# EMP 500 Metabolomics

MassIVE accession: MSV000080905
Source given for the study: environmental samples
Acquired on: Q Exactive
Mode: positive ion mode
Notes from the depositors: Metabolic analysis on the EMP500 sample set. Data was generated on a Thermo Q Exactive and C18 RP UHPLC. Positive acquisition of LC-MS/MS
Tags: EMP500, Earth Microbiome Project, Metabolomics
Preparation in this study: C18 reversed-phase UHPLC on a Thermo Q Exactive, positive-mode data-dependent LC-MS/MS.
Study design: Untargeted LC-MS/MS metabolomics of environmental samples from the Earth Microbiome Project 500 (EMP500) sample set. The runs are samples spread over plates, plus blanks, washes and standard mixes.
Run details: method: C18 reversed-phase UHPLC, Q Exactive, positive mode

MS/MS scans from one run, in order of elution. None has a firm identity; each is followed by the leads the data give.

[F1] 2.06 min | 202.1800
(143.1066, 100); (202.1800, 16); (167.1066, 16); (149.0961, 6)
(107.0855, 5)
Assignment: Likely Hexanoylcholine, CCCCCC(=O)OCC[N+](C)(C)C (C11H24NO2, [M]+). Likely class: Organonitrogen compounds. Confidence 0.72.
Structure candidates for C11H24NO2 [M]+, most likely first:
- Hexanoylcholine, CCCCCC(=O)OCC[N+](C)(C)C, p=0.72
- something else, p=0.28
Peak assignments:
- m/z 202.1800 precursor
- m/z 143.1066 C8H15O2+ (*CCOC(=O)CCCCC)
- m/z 107.0855 C8H11+ (C3H13NO2 lost)

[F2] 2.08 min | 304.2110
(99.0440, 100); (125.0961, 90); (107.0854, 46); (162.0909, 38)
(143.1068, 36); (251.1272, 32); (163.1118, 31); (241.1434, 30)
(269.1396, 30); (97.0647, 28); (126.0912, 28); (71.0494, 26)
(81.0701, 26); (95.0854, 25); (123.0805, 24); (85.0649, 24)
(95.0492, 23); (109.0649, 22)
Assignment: A weak lead: CAR 8:0;O, C15H29NO5, [M+H]+. This scan alone may not settle the call. Confidence 0.68.
Peak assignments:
- m/z 241.1434 C13H21O4+ (C2H9NO lost)
- m/z 163.1118 C11H15O+ (C4H15NO4 lost)
- m/z 162.0909 C10H12NO+ (C5H18O4 lost)
- m/z 143.1068 C8H15O2+ (C7H15NO3 lost)
- m/z 126.0912 C7H12NO+ (C8H18O4 lost)
- m/z 125.0961 C8H13O+ (C7H17NO4 lost)
- m/z 123.0805 C8H11O+ (C7H19NO4 lost)
- m/z 109.0649 C7H9O+ (C8H21NO4 lost)
- m/z 107.0854 C8H11+ (C7H19NO5 lost)
- m/z 99.0440 C5H7O2+
- m/z 97.0647 C6H9O+
- m/z 95.0854 C7H11+
- m/z 95.0492 C6H7O+
- m/z 85.0649 C5H9O+
- m/z 81.0701 C6H9+
- m/z 71.0494 C4H7O+

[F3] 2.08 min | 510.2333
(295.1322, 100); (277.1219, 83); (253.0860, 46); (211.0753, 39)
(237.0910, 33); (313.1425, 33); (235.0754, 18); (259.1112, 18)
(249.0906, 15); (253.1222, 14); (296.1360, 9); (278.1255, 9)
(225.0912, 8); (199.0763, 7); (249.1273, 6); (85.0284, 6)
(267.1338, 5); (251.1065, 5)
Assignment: Likely formula C25H32O10 ([M+NH4]+, ion C25H36NO10+). Confidence 1.00.
Peak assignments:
- m/z 313.1425 C19H21O4+ (C6H15NO6 lost)
- m/z 277.1219 C19H17O2+
- m/z 259.1112 C19H15O+
- m/z 253.1222 C17H17O2+
- m/z 253.0860 C16H13O3+
- m/z 251.1065 C17H15O2+
- m/z 249.1273 C18H17O+
- m/z 249.0906 C17H13O2+
- m/z 237.0910 C16H13O2+
- m/z 235.0754 C16H11O2+
- m/z 225.0912 C15H13O2+
- m/z 211.0753 C14H11O2+
- m/z 199.0763 C13H11O2+
- m/z 85.0284 C4H5O2+

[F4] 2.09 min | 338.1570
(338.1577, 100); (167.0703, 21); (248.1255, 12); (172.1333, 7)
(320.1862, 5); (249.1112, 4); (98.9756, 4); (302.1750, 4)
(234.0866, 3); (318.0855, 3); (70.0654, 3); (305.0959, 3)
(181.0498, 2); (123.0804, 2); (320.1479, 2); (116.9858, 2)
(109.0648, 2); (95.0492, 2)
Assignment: Precursor loses H2O to 320.1479. Small ions: 172.1333 C9H18NO2+, 109.0648 C7H9O+, 95.0492 C6H7O+, 70.0654 C4H8N+. Candidate ion formulas, none certain: C15H25NNaO6+, score 0.22.

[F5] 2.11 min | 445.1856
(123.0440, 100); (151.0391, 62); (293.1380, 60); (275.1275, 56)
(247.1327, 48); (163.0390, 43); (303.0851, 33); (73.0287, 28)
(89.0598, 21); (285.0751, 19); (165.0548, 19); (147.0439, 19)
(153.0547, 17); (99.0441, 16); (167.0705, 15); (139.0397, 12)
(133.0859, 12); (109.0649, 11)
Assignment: Small ions: 153.0547 C8H9O3+, 139.0397 C7H7O3+, 109.0649 C7H9O+, 99.0441 C5H7O2+, 89.0598 C4H9O2+, 73.0287 C3H5O2+. Possible markers: 89.0598 (polyethylene glycol unit).

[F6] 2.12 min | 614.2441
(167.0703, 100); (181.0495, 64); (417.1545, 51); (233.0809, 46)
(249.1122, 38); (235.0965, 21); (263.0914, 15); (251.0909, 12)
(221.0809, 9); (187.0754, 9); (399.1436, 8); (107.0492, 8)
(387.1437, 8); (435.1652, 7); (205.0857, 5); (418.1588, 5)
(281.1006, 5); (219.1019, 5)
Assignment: [M+NH4]+ of C28H36O14; a weak lead is COc1cc(C(=O)C2COC(c3cc(OC)c(OC4OC(CO)C(O)C(O)C4O)c(OC)c3)C2CO)cc(OC)c1O or something close to it. Confidence 0.51.
Peak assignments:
- m/z 435.1652 C22H27O9+ (C6H13NO5 lost)
- m/z 417.1545 C22H25O8+ (C6H15NO6 lost)
- m/z 387.1437 C21H23O7+
- m/z 281.1006 C14H17O6+
- m/z 263.0914 C14H15O5+
- m/z 251.0909 C13H15O5+
- m/z 249.1122 C14H17O4+
- m/z 235.0965 C13H15O4+
- m/z 233.0809 C13H13O4+
- m/z 221.0809 C12H13O4+
- m/z 219.1019 C13H15O3+
- m/z 205.0857 C12H13O3+
- m/z 187.0754 C12H11O2+
- m/z 181.0495 C9H9O4+
- m/z 167.0703 C9H11O3+
- m/z 107.0492 C7H7O+

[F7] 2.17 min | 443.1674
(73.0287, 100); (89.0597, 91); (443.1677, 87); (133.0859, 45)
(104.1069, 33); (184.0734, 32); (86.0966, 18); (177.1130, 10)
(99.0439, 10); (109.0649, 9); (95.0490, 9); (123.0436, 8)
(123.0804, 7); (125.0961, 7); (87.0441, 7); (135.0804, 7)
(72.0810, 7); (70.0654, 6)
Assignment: Small ions: 125.0961 C8H13O+, 109.0649 C7H9O+, 104.1069 C5H14NO+, 89.0597 C4H9O2+, 87.0441 C4H7O2+, 86.0966 C5H12N+, 73.0287 C3H5O2+, 72.0810 C4H10N+, 70.0654 C4H8N+. Possible markers: 104.1069 (choline), 89.0597 (polyethylene glycol unit). Candidate ion formulas, none certain: C19H27N2O10+, score 0.14.

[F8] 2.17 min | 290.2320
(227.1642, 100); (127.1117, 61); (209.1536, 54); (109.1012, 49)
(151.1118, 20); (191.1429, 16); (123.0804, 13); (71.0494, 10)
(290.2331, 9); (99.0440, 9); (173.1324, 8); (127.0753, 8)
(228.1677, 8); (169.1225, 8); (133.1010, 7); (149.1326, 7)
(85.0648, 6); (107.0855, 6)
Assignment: Likely formula C15H28O4 ([M+NH4]+, ion C15H32NO4+). Confidence 0.86.
Peak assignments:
- m/z 290.2331 precursor
- m/z 227.1642 C13H23O3+ (C2H9NO lost)
- m/z 209.1536 C13H21O2+ (C2H11NO2 lost)
- m/z 191.1429 C13H19O+ (C2H13NO3 lost)
- m/z 173.1324 C13H17+ (C2H15NO4 lost)
- m/z 151.1118 C10H15O+ (C5H17NO3 lost)
- m/z 149.1326 C11H17+ (C4H15NO4 lost)
- m/z 133.1010 C10H13+ (C5H19NO4 lost)
- m/z 127.1117 C8H15O+ (C7H17NO3 lost)
- m/z 127.0753 C7H11O2+ (C8H21NO2 lost)
- m/z 123.0804 C8H11O+ (C7H21NO3 lost)
- m/z 109.1012 C8H13+ (C7H19NO4 lost)
- m/z 107.0855 C8H11+ (C7H21NO4 lost)
- m/z 99.0440 C5H7O2+ (C10H25NO2 lost)
- m/z 85.0648 C5H9O+
- m/z 71.0494 C4H7O+

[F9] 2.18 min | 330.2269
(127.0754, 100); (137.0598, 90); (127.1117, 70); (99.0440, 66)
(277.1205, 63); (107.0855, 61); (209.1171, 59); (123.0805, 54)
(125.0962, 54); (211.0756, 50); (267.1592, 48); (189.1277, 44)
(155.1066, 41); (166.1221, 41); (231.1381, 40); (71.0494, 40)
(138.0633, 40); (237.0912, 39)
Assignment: Tentative composition C17H32NO5+. Confidence 0.86.
Peak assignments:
- m/z 267.1592 C15H23O4+ (C2H9NO lost)
- m/z 231.1381 C15H19O2+ (C2H13NO3 lost)
- m/z 166.1221 C10H16NO+ (C7H16O4 lost)
- m/z 155.1066 C9H15O2+ (C8H17NO3 lost)
- m/z 137.0598 C8H9O2+ (C9H23NO3 lost)
- m/z 127.1117 C8H15O+
- m/z 127.0754 C7H11O2+
- m/z 125.0962 C8H13O+
- m/z 123.0805 C8H11O+
- m/z 107.0855 C8H11+
- m/z 99.0440 C5H7O2+
- m/z 71.0494 C4H7O+

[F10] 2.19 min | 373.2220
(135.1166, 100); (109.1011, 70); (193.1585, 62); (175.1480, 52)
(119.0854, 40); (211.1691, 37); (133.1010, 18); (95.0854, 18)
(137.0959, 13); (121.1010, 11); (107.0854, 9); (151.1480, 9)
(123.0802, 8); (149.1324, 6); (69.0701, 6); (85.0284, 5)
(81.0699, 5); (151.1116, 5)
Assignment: Likely formula C19H32O7 ([M+H]+, ion C19H33O7+). Confidence 0.98.
Structure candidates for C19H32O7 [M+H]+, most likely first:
- CC1=CC(=O)CC(C)(C)C1CCC(C)OC1OC(CO)C(O)C(O)C1O, p=0.12
- something else, p=0.88
Peak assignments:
- m/z 211.1691 C13H23O2+ (C6H10O5 lost)
- m/z 193.1585 C13H21O+ (C6H12O6 lost)
- m/z 175.1480 C13H19+ (C6H14O7 lost)
- m/z 151.1480 C11H19+
- m/z 151.1116 C10H15O+
- m/z 149.1324 C11H17+
- m/z 137.0959 C9H13O+
- m/z 135.1166 C10H15+
- m/z 133.1010 C10H13+
- m/z 123.0802 C8H11O+
- m/z 121.1010 C9H13+
- m/z 119.0854 C9H11+
- m/z 109.1011 C8H13+
- m/z 107.0854 C8H11+
- m/z 95.0854 C7H11+
- m/z 85.0284 C4H5O2+
- m/z 81.0699 C6H9+
- m/z 69.0701 C5H9+

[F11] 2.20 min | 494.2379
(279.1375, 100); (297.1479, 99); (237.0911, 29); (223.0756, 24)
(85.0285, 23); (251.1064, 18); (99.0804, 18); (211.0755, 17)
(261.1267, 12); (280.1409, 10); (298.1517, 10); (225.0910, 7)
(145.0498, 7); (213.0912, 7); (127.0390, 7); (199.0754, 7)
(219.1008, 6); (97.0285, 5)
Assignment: Likely formula C25H32O9 ([M+NH4]+, ion C25H36NO9+). Confidence 0.98.
Peak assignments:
- m/z 297.1479 C19H21O3+ (C6H15NO6 lost)
- m/z 261.1267 C19H17O+
- m/z 251.1064 C17H15O2+
- m/z 237.0911 C16H13O2+
- m/z 225.0910 C15H13O2+
- m/z 223.0756 C15H11O2+
- m/z 219.1008 C13H15O3+
- m/z 213.0912 C14H13O2+
- m/z 211.0755 C14H11O2+
- m/z 199.0754 C13H11O2+
- m/z 145.0498 C6H9O4+
- m/z 127.0390 C6H7O3+
- m/z 99.0804 C6H11O+
- m/z 97.0285 C5H5O2+
- m/z 85.0285 C4H5O2+

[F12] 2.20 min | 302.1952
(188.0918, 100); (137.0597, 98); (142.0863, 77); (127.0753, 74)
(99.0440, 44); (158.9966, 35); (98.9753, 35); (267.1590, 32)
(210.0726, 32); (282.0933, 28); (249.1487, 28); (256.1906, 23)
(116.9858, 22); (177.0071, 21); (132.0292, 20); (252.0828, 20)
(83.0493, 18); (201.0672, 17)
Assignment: Tentative composition C15H28NO5+. Confidence 0.78.
Peak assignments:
- m/z 267.1590 C15H23O4+ (H2O + NH3 lost)
- m/z 256.1906 C14H26NO3+ (CH2O2 lost)
- m/z 249.1487 C15H21O3+ (2 H2O + NH3 lost)
- m/z 188.0918 C8H14NO4+ (C7H14O lost)
- m/z 137.0597 C8H9O2+ (C7H19NO3 lost)
- m/z 127.0753 C7H11O2+ (C8H17NO3 lost)
- m/z 99.0440 C5H7O2+
- m/z 83.0493 C5H7O+

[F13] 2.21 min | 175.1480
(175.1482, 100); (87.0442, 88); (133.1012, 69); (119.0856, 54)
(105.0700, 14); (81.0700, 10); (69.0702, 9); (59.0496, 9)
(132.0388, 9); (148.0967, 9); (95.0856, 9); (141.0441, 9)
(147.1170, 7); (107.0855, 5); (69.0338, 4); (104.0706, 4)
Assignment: Ion formula C13H19+; adduct and structure open. Confidence 1.00.
Peak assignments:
- m/z 175.1482 precursor
- m/z 147.1170 C11H15+ (C2H4 lost)
- m/z 133.1012 C10H13+ (C3H6 lost)
- m/z 119.0856 C9H11+ (C4H8 lost)
- m/z 107.0855 C8H11+ (C5H8 lost)
- m/z 105.0700 C8H9+ (C5H10 lost)
- m/z 95.0856 C7H11+ (C6H8 lost)
- m/z 81.0700 C6H9+ (C7H10 lost)
- m/z 69.0702 C5H9+ (C8H10 lost)

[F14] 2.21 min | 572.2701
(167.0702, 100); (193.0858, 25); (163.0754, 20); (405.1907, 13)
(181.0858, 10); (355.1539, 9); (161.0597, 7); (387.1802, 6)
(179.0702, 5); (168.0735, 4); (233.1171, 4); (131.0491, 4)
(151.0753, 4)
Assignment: [M+NH4]+ of C27H38O12; a weak lead is Ssioriside, COc1cc(CC(CO)C(COC2OCC(O)C(O)C2O)Cc2cc(OC)c(O)c(OC)c2)cc(OC)c1O or something close to it. Likely class: Lignan glycosides. Confidence 0.69.
Structure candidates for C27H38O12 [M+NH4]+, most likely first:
- Ssioriside, COc1cc(CC(CO)C(COC2OCC(O)C(O)C2O)Cc2cc(OC)c(O)c(OC)c2)cc(OC)c1O, p=0.69
- something else, p=0.31
Peak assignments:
- m/z 405.1907 C22H29O7+ (C5H13NO5 lost)
- m/z 233.1171 C14H17O3+
- m/z 193.0858 C11H13O3+
- m/z 181.0858 C10H13O3+
- m/z 179.0702 C10H11O3+
- m/z 167.0702 C9H11O3+
- m/z 163.0754 C10H11O2+
- m/z 161.0597 C10H9O2+
- m/z 151.0753 C9H11O2+
- m/z 131.0491 C9H7O+

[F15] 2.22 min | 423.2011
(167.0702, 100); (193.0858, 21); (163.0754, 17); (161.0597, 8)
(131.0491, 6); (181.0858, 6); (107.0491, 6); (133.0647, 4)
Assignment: Tentatively 5,5'-Dimethoxysecoisolariciresinol, COc1cc(CC(CO)C(CO)Cc2cc(OC)c(O)c(OC)c2)cc(OC)c1O (C22H30O8, [M+H]+). Confidence 0.56.
Structure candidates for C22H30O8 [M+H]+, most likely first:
- 5,5'-Dimethoxysecoisolariciresinol, COc1cc(CC(CO)C(CO)Cc2cc(OC)c(O)c(OC)c2)cc(OC)c1O, p=0.56
- COc1cc(CC(O)C(O)CC(O)CCc2cc(OC)c(O)c(OC)c2)ccc1O, p=0.04
- something else, p=0.40
Peak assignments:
- m/z 193.0858 C11H13O3+
- m/z 181.0858 C10H13O3+
- m/z 167.0702 C9H11O3+
- m/z 163.0754 C10H11O2+
- m/z 161.0597 C10H9O2+
- m/z 133.0647 C9H9O+
- m/z 131.0491 C9H7O+
- m/z 107.0491 C7H7O+
